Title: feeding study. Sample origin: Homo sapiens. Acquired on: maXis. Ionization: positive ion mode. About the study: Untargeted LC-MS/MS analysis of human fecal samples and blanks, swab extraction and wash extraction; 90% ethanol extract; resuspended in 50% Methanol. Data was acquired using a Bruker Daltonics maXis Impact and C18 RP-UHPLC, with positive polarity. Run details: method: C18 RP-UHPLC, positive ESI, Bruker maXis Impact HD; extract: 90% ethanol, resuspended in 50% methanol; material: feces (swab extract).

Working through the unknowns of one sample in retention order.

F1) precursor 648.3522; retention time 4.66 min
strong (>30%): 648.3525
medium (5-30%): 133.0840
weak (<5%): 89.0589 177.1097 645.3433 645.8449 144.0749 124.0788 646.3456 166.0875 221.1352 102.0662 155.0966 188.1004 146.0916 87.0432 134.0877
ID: Low-mass fragments fit 89.0589 C4H9O2+, 87.0432 C4H7O2+. No formula scored well. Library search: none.

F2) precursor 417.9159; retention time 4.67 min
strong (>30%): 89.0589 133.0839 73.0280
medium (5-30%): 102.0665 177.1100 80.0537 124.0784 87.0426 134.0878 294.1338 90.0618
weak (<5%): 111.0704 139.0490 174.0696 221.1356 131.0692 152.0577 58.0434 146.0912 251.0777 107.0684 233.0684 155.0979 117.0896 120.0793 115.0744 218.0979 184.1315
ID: Low-mass fragments fit 89.0589 C4H9O2+, 73.0280 C3H5O2+. No formula scored well. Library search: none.

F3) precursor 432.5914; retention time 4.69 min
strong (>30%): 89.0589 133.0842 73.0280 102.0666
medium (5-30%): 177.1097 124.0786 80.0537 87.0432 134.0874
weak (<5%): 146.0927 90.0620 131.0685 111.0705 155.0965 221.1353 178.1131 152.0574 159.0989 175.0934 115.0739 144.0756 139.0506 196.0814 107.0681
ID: Low-mass fragments fit 89.0589 C4H9O2+, 87.0432 C4H7O2+, 73.0280 C3H5O2+. No formula scored well. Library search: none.

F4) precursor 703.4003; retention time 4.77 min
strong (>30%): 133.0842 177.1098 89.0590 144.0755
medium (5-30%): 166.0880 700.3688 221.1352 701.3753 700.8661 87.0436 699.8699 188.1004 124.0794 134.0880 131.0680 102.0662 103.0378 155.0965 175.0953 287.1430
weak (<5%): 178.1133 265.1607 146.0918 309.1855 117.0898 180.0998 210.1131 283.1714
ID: Low-mass fragments fit 166.0880 C9H12NO2+, 89.0590 C4H9O2+, 87.0436 C4H7O2+. No formula scored well. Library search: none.

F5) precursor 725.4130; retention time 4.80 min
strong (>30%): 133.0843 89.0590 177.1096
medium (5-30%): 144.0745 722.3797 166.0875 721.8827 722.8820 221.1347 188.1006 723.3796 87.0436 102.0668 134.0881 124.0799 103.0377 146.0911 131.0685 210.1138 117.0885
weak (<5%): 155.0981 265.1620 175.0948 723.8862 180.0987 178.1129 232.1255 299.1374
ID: Low-mass fragments fit 89.0590 C4H9O2+, 87.0436 C4H7O2+. No formula scored well. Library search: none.

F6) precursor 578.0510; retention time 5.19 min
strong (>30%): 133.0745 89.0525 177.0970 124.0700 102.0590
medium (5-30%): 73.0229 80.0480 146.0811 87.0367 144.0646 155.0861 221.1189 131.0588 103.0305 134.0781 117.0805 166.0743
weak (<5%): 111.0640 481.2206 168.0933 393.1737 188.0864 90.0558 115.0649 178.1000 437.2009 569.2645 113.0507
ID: Low-mass fragments fit 155.0861 C12H11+, 146.0811 C6H12NO3+. No formula scored well. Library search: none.

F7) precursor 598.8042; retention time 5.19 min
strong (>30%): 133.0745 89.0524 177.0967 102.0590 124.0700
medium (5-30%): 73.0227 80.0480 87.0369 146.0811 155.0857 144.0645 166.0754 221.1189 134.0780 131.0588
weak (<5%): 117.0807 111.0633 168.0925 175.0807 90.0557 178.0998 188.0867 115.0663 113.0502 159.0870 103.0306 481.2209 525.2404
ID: Low-mass fragments fit 155.0857 C12H11+, 146.0811 C6H12NO3+. No formula scored well. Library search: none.

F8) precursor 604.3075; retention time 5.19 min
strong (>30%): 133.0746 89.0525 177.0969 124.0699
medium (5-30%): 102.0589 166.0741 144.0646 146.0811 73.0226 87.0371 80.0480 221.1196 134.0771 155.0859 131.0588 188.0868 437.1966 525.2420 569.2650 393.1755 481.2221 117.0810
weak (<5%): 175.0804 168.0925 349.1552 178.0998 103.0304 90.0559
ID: Low-mass fragments fit 155.0859 C12H11+, 146.0811 C6H12NO3+. No formula scored well. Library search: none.

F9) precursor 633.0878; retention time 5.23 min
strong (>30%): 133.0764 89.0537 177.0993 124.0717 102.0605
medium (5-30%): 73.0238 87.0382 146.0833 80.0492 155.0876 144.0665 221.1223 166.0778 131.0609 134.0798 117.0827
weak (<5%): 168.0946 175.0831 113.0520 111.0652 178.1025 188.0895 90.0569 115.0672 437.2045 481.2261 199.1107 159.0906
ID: Low-mass fragments fit 144.0665 C6H10NO3+, 133.0764 C8H9N2+, 80.0492 C5H6N+. No formula scored well. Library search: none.

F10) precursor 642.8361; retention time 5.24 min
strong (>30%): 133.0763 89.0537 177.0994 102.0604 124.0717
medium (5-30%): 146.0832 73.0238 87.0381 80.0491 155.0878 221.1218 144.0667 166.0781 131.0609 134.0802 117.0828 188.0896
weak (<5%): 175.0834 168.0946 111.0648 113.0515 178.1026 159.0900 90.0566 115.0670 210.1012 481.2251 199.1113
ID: Low-mass fragments fit 144.0667 C6H10NO3+, 133.0763 C8H9N2+. No formula scored well. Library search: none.

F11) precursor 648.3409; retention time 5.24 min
strong (>30%): 133.0764 [C8H9N2+] 89.0536 177.0994 [C5H13N4O3+] 124.0718
medium (5-30%): 102.0606 144.0665 [C6H10NO3+] 146.0832 [C9H10N2+•] 166.0783 [C13H10+•] 221.1225 87.0382 73.0236 80.0492 [C5H6N+] 155.0884 188.0895 131.0609 [C8H7N2+] 134.0798 168.0949 437.2050 [C20H29N4O7+] 175.0832 [C5H11N4O3+]
weak (<5%): 117.0825 481.2273 393.1812 [C23H25N2O4+] 178.1028 525.2505 569.2730 613.2958 113.0518 210.1008
ID: Ion formula probably C35H46N5O7+. Another ion of the same compound would help confirm this.

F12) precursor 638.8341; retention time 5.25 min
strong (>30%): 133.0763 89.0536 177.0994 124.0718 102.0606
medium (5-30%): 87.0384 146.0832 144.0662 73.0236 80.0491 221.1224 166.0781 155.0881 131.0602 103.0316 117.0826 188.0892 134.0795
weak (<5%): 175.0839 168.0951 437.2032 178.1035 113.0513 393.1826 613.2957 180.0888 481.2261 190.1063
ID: Low-mass fragments fit 144.0662 C6H10NO3+, 133.0763 C8H9N2+, 131.0602 C8H7N2+. No formula scored well. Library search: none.

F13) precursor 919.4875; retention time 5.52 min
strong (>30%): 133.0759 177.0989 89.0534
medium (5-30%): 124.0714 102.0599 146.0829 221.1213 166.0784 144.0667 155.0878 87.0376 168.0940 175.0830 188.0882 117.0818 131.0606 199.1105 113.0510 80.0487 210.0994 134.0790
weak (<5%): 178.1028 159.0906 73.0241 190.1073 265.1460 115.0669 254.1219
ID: Low-mass fragments fit 144.0667 C6H10NO3+, 133.0759 C8H9N2+, 131.0606 C8H7N2+. No formula scored well. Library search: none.

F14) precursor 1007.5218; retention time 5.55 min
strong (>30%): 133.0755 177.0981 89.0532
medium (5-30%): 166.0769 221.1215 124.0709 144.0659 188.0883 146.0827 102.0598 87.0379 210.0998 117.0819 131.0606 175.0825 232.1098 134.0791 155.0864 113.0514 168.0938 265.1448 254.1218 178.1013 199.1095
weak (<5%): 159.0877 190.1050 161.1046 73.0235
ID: Low-mass fragments fit 155.0864 C12H11+, 144.0659 C6H10NO3+, 131.0606 C8H7N2+. No formula scored well. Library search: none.

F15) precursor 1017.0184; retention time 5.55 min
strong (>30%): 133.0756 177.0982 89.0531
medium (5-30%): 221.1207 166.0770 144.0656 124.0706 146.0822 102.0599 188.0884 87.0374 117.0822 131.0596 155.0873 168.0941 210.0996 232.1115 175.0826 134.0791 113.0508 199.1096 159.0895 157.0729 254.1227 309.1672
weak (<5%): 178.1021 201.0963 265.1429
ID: Low-mass fragments fit 146.0822 C6H12NO3+, 144.0656 C6H10NO3+. No formula scored well. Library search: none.

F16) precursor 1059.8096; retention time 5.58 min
strong (>30%): 133.0767 [C8H9N2+] 177.1002 [C8H14N2NaO+] 89.0538
medium (5-30%): 166.0788 [C13H10+•] 144.0668 [C6H10NO3+] 146.0834 [C9H10N2+•] 221.1224 124.0712 188.0908 102.0604 87.0383 210.1011 [C11H13N3Na+] 131.0623 155.0883 113.0517 175.0849 [C8H12N2NaO+] 134.0807 117.0822 168.0948 232.1138 [C17H14N+] 265.1471 199.1121 [C14H15O+] 190.1063 157.0745 [C8H10N2Na+]
weak (<5%): 219.1062 [C5H16N4NaO4+] 80.0495 [C5H6N+] 201.0971 [C5H14N4NaO3+] 178.1042
ID: Ion formula probably C62H108N4NaO8+. Another ion of the same compound would help confirm this.

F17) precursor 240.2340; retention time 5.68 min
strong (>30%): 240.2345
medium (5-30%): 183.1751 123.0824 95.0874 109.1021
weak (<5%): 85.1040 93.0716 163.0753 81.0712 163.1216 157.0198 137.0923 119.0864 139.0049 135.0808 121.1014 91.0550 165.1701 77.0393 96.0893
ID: Ion formula probably C15H30NO+. Possibly formed in the source.

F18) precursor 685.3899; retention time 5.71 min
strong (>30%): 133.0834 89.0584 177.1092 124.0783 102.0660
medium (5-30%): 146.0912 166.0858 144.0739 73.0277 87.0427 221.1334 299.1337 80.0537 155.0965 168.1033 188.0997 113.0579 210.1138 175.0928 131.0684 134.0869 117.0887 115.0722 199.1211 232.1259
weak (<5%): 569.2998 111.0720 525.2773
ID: Low-mass fragments fit 102.0660 C3H8N3O+, 73.0277 C3H5O2+. No formula scored well. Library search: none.

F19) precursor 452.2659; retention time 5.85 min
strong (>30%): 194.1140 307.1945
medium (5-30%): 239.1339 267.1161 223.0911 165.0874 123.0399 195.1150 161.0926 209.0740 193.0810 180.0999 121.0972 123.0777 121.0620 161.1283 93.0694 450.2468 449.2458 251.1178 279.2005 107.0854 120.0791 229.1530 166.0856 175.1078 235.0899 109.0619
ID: Low-mass fragments fit 121.0972 C4H13N2O2+, 107.0854 C8H11+. No formula scored well. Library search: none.
